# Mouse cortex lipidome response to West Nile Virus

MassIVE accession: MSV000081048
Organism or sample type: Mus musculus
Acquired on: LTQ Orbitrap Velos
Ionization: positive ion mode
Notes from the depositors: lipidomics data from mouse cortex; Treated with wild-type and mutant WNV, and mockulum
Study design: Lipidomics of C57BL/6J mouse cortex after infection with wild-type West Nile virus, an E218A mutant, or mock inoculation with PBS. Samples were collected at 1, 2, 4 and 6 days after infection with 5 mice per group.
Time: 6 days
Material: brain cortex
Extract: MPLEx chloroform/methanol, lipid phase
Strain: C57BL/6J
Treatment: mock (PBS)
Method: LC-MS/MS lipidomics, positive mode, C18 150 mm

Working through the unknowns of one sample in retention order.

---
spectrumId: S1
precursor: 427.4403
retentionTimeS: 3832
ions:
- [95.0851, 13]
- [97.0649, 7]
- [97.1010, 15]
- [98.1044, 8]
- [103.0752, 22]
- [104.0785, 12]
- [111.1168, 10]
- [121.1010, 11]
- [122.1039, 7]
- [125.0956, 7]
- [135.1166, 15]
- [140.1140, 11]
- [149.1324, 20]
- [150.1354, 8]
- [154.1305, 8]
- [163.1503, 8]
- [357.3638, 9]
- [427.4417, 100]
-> Small ions: 149.1324 C11H17+, 135.1166 C10H15+, 121.1010 C9H13+, 111.1168 C8H15+, 103.0752 C5H11O2+, 97.1010 C7H13+, 97.0649 C6H9O+, 95.0851 C7H11+. No confident formula. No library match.

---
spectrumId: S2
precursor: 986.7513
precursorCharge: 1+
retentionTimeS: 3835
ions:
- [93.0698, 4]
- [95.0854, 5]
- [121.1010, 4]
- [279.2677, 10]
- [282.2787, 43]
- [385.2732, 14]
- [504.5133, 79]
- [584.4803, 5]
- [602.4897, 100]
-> Best ion formula, uncertain: C59H105NO8P+. Confidence 0.59.
Chance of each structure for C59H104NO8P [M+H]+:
- CCC=CCC=CCC=CCC=CCC=CCC=CCCC(=O)OC(COC=CCCCCCCCCCCCCCC)COP(=O)(O)OCCNC(=O)CCCCCCCCCCCCCCC (41%)
- other (59%)
Fragment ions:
- 584.4803 C34H67NO4P+
- 504.5133 C34H66NO+
- 385.2732 C25H37O3+
- 282.2787 C18H36NO+
- 279.2677 C19H35O+
- 121.1010 C9H13+
- 95.0854 C7H11+
- 93.0698 C7H9+

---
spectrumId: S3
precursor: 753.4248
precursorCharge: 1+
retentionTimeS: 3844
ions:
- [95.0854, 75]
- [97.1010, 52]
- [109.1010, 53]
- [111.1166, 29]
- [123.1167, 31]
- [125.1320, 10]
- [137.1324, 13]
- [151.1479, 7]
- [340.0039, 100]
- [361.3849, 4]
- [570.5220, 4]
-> Small ions: 151.1479 C11H19+, 137.1324 C10H17+, 125.1320 C9H17+, 123.1167 C9H15+, 111.1166 C8H15+, 109.1010 C8H13+, 97.1010 C7H13+, 95.0854 C7H11+. No confident formula. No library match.

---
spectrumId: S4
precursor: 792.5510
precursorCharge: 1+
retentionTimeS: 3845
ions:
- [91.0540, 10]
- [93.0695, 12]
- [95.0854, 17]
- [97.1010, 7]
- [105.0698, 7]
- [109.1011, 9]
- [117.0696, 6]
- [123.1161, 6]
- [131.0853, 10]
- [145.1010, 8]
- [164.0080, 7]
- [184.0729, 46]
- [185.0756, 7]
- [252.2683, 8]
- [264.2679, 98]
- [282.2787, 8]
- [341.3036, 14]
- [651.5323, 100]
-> The ion is C45H79NO8P+. Confidence 1.00.
Fragment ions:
- 341.3036 C21H41O3+
- 282.2787 C18H36NO+
- 264.2679 C18H34N+
- 252.2683 C17H34N+
- 184.0729 C5H15NO4P+
- 145.1010 C11H13+
- 131.0853 C10H11+
- 123.1161 C9H15+
- 117.0696 C9H9+
- 109.1011 C8H13+
- 105.0698 C8H9+
- 97.1010 C7H13+
- 95.0854 C7H11+
- 93.0695 C7H9+
- 91.0540 C7H7+

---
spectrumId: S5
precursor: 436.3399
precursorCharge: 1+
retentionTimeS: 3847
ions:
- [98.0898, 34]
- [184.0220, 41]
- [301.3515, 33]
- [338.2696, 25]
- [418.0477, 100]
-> Best ion formula, uncertain: C26H46NO4+.

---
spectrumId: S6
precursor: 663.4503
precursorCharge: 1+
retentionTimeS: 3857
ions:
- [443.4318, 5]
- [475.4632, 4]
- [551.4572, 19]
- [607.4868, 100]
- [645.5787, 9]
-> The ion is C42H64O4P+. A better scan would help confirm this.

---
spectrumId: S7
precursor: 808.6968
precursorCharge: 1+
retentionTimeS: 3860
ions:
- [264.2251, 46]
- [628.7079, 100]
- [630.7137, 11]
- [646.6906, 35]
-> The ion is C49H94NO7+. A better scan would help confirm this.

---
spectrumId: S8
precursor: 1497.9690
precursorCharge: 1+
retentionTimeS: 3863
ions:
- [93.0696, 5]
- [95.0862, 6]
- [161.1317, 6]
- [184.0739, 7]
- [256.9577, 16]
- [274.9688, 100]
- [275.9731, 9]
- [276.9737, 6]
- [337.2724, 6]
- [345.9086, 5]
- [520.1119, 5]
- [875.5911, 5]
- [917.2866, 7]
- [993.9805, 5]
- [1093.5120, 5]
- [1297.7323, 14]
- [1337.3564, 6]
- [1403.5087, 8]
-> Best ion formula, uncertain: C83H144NaO17P2+. Confidence 0.53.
Fragment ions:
- 337.2724 C21H37O3+
- 274.9688 C3H10NaO9P2+
- 256.9577 C3H8NaO8P2+
- 161.1317 C12H17+
- 95.0862 C7H11+
- 93.0696 C7H9+

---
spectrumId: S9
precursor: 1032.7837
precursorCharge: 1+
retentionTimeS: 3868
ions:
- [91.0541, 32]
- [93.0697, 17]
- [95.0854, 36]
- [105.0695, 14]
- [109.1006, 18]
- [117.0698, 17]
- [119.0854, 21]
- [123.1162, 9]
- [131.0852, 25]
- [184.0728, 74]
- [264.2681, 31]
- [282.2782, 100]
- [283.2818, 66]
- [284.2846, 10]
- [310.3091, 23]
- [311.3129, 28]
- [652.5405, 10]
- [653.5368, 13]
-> Best ion formula, uncertain: C61H109NO9P+. The selected precursor is its M+2 isotope peak. Confidence 0.63.

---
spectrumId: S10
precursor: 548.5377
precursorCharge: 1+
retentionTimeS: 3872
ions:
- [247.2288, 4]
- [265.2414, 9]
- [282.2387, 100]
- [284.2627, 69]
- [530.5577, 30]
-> The ion is C36H70NO2+. A better scan would help confirm this. Some main peaks are unassigned, so the spectrum may be mixed.

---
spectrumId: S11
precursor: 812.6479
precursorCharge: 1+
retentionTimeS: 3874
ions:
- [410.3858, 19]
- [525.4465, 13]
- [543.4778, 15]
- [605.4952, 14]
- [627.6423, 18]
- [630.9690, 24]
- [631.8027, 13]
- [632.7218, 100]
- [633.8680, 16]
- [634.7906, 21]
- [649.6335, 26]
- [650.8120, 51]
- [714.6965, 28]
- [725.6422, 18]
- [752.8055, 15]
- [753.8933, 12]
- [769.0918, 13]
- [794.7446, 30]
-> The ion is C47H91NO7P+. A better scan would help confirm this.

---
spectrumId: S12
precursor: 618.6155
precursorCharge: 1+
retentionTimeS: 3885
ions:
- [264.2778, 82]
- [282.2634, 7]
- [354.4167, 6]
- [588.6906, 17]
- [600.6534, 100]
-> The ion is C41H80NO2+. A better scan would help confirm this. Some main peaks are unassigned, so the spectrum may be mixed.

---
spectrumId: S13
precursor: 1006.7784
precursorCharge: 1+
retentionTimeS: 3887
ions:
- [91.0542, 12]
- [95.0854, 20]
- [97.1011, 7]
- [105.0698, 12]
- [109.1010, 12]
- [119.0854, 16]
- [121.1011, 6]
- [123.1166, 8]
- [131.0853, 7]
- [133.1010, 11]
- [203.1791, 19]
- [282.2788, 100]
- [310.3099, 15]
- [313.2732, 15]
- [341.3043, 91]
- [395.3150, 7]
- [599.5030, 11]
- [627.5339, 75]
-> Best ion formula, uncertain: C59H109NO9P+. Confidence 0.68.
Chance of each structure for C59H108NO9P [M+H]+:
- CCCCCC=CCC=CCC=CCC=CCCCC(=O)OC(COC(=O)CCCCCCCCCCCCCCCCC)COP(=O)(O)OCCNC(=O)CCCCCCCCCCCCCCC (25%)
- CCCCCC=CCC=CCC=CCC=CCCCC(=O)OCC(COP(=O)(O)OCCNC(=O)CCCCCCCCCCCCCCC)OC(=O)CCCCCCCCCCCCCCCCC (20%)
- other (55%)
Fragment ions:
- 627.5339 C41H71O4+
- 599.5030 C39H67O4+
- 395.3150 C24H43O4+
- 341.3043 C21H41O3+
- 313.2732 C19H37O3+
- 310.3099 C20H40NO+
- 282.2788 C18H36NO+
- 203.1791 C15H23+
- 133.1010 C10H13+
- 131.0853 C10H11+
- 123.1166 C9H15+
- 121.1011 C9H13+
- 119.0854 C9H11+
- 109.1010 C8H13+
- 105.0698 C8H9+
- 97.1011 C7H13+
- 95.0854 C7H11+
- 91.0542 C7H7+

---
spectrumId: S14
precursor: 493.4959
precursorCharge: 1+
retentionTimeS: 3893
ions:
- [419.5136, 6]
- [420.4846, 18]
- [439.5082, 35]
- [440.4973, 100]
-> Best ion formula, uncertain: C33H65O2+. This ion alone may not settle the call.

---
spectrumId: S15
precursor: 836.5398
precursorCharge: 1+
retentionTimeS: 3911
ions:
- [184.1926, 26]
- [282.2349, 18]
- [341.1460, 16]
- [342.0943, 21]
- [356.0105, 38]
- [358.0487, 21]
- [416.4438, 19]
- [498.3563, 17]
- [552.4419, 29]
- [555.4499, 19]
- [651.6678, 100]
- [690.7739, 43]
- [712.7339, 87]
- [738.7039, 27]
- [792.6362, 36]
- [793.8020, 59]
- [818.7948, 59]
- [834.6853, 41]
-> The ion is C46H79NO10P+. A better scan would help confirm this.
